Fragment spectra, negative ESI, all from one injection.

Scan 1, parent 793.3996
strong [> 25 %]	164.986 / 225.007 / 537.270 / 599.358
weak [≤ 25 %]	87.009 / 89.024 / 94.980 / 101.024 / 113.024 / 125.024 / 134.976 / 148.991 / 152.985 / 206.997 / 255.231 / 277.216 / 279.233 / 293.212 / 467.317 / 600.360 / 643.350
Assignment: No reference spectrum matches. Formula: undetermined. By mass alone: 125.024 C6H5O3-, 113.024 C5H5O3-, 101.024 C4H5O3-, 89.024 C3H5O3-, 87.009 C3H3O3-. RT = 304 s Energy setting: 30.

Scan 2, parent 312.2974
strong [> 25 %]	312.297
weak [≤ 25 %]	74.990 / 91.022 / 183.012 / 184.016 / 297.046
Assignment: Tentative composition C20H39O2-. The selected precursor is its M+1 isotope peak. The spectrum may be mixed. RT = 304 s Energy setting: 30.

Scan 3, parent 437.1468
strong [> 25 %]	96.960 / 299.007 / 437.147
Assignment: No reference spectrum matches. Ranked ion formulas (unconfirmed): C18H29O10S- (score 0.33, explains 77%). RT = 305 s Energy setting: 30.

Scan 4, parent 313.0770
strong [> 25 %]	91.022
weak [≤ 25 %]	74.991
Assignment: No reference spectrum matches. Ranked ion formulas (unconfirmed): C11H21O6S2- (score 0.81, explains 85%); C14H18ClN2O2S- (score 0.18, explains 85%). The first would be C11H22O6S2 as [M-H]-. Assuming C11H21O6S2-: fragments: 91.022 C3H7OS-, 74.991 C2H3OS-. RT = 306 s Energy setting: 30.

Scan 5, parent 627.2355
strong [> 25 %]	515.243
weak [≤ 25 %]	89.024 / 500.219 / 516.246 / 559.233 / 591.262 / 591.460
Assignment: Tentative composition C35H36ClN4O5-. (p = 0.51). RT = 306 s Energy setting: 30.
Peak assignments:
m/z 89.024 C3H5O3-

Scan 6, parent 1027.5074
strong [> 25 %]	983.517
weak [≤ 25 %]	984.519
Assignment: C51H79O21-; most likely C51H80O21 as [M-H]-. No structure assigned. Class: Prenol lipids. (p = 0.98). RT = 306 s Energy setting: 30.
Chance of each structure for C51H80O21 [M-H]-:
3-(4'O-Malonyl)Rha(1-2)Gal(1-2)GluA-Soyasaponenol B( NMR), CC1OC(OC2C(OC3C(OC4CCC5(C)C(CCC6(C)C5CC=C5C7CC(C)(C)CC(O)C7(C)CCC56C)C4(C)CO)OC(C(=O)O)C(O)C3O)OC(CO)C(O)C2O)C(O)C(O)C1OC(=O)CC(=O)O: 0.16
CC1OC(OC2CCC3(C)C(CCC4(C)C3C=CC35OCC6(CCC(C)(C)CC63)C(O)CC45C)C2(C)CO)C(OC2OC(COC(=O)CC(=O)O)C(O)C(O)C2O)C(OC2OC(CO)C(O)C(O)C2O)C1O: 0.06
something else: 0.78
Peak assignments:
m/z 983.517 C50H79O19- (loss of CO2)

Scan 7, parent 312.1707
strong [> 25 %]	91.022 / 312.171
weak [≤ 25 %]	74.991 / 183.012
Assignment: C17H27O3S-; most likely C17H28O3S as [M-H]-. No structure assigned. The selected precursor is its M+1 isotope peak. (p = 0.81) The spectrum may be mixed. RT = 306 s Energy setting: 30.

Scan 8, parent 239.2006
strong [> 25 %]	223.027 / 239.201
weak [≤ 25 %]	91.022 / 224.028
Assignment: C15H27O2-; most likely C15H28O2 as [M-H]-. No structure assigned. Much of the strong signal is not assigned to this ion. The spectrum may be mixed. RT = 307 s Energy setting: 30.

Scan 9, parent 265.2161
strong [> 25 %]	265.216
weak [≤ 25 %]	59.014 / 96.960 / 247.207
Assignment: The ion is C17H29O2-. RT = 307 s Energy setting: 30.

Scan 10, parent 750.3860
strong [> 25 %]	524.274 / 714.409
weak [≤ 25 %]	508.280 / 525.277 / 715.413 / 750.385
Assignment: Tentative composition C42H57ClN3O7-. (p = 0.50). RT = 307 s Energy setting: 30.
Peak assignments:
m/z 508.280 C29H38N3O5-
m/z 524.274 C29H38N3O6-
m/z 714.409 C42H56N3O7- (loss of HCl)
m/z 750.385 precursor

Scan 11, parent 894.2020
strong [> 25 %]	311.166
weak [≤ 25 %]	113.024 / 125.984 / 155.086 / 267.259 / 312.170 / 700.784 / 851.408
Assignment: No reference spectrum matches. Formula: undetermined. By mass alone: 155.086 C12H11-, 113.024 C5H5O3-. RT = 308 s Energy setting: 30.

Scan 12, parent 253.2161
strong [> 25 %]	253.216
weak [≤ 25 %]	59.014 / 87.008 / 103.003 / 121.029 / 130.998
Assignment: The ion is C16H29O2-. Possibly formed in the source. RT = 309 s Energy setting: 30.

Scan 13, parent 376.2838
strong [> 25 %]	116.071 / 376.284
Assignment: Likely the lipid FA 18:3 amide of valine (C23H39NO3, [M-H]-). (p = 0.75). RT = 309 s Energy setting: 30.
Peak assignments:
m/z 116.071 C5H10NO2-
m/z 376.284 precursor

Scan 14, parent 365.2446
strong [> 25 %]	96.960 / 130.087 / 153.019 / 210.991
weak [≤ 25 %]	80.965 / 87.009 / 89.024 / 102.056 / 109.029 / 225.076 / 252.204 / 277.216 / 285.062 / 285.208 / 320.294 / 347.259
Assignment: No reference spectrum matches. Formula: undetermined. By mass alone: 130.087 C6H12NO2-, 109.029 C6H5O2-, 102.056 C4H8NO2-, 87.009 C3H3O3-. RT = 309 s Energy setting: 30.

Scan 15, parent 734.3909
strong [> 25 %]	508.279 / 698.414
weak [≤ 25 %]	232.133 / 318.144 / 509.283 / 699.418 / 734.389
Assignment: Likely Antioxidant TH-1790, Cc1cc(C(C)(C)C)c(O)c(C)c1Cn1c(=O)n(Cc2c(C)cc(C(C)(C)C)c(O)c2C)c(=O)n(Cc2c(C)cc(C(C)(C)C)c(O)c2C)c1=O or a close isomer (C42H57N3O6, [M+Cl]-). Class: Benzene and substituted derivatives. (p = 0.81). RT = 310 s Energy setting: 30.
Chance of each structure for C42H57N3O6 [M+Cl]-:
Antioxidant TH-1790, Cc1cc(C(C)(C)C)c(O)c(C)c1Cn1c(=O)n(Cc2c(C)cc(C(C)(C)C)c(O)c2C)c(=O)n(Cc2c(C)cc(C(C)(C)C)c(O)c2C)c1=O: 0.37
CCCCc1cc(C)c(Cn2c(=O)n(Cc3c(C)cc(CCCC)c(O)c3C)c(=O)n(Cc3c(C)cc(CCCC)c(O)c3C)c2=O)c(C)c1O: 0.10
Cc1c(O)cc(C(C)(C)C)c(C)c1Cn1c(=O)n(Cc2c(C)c(O)cc(C(C)(C)C)c2C)c(=O)n(Cc2c(C)c(O)cc(C(C)(C)C)c2C)c1=O: 0.10
CCC(C)c1cc(C)c(Cn2c(=O)n(Cc3c(C)cc(C(C)CC)c(O)c3C)c(=O)n(Cc3c(C)cc(C(C)CC)c(O)c3C)c2=O)c(C)c1O: 0.05
CC(C)c1cc(Cn2c(=O)n(Cc3cc(C(C)C)c(O)c(C(C)C)c3)c(=O)n(Cc3cc(C(C)C)c(O)c(C(C)C)c3)c2=O)cc(C(C)C)c1O: 0.05
something else: 0.33
Peak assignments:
m/z 232.133 C14H18NO2-
m/z 318.144 C16H20N3O4-
m/z 508.279 C29H38N3O5-
m/z 698.414 C42H56N3O6- (loss of HCl)
m/z 734.389 precursor

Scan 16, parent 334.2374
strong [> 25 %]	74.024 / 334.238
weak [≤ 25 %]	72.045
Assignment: Likely the lipid FA 18:3 amide of glycine (C20H33NO3, [M-H]-). (p = 0.75). RT = 310 s Energy setting: 30.
Peak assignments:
m/z 72.045 C3H6NO-
m/z 74.024 C2H4NO2-
m/z 334.238 precursor

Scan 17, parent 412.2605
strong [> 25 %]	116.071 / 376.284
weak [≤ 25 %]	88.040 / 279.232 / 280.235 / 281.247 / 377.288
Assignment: C23H39ClNO3-; most likely C23H39NO3 as [M+Cl]-. No structure assigned. (p = 0.79). RT = 311 s Energy setting: 30.
Peak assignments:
m/z 88.040 C3H6NO2-
m/z 116.071 C5H10NO2-
m/z 279.232 C18H31O2- (loss of C5H8ClNO)
m/z 281.247 C18H33O2- (loss of C5H6ClNO)
m/z 376.284 C23H38NO3- (loss of HCl)

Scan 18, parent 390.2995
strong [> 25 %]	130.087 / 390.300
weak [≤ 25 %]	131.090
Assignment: A weak lead: FA 18:3 amide of leucine, C24H41NO3, [M-H]-. (p = 0.51). RT = 312 s Energy setting: 30.
Peak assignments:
m/z 130.087 C6H12NO2-
m/z 390.300 precursor

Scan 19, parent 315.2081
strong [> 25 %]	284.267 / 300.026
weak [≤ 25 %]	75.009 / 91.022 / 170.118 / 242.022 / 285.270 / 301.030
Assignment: The ion is C18H32ClO2-. This ion alone may not settle the call. RT = 313 s Energy setting: 30.

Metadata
Organism: Medicago sativa (alfalfa silage)
Acquired on: Thermo Orbitrap Exploris 120
Material: alfalfa silage
Treatment: no inoculation (water spray control)
Method: negative mode
Sample metadata: factor: No inoculation; chromatography: Reversed phase; Phenomenex Kinetex HILIC (50 x 2.1 mm, 2.6 μm); sample source: CK Silage
Dataset: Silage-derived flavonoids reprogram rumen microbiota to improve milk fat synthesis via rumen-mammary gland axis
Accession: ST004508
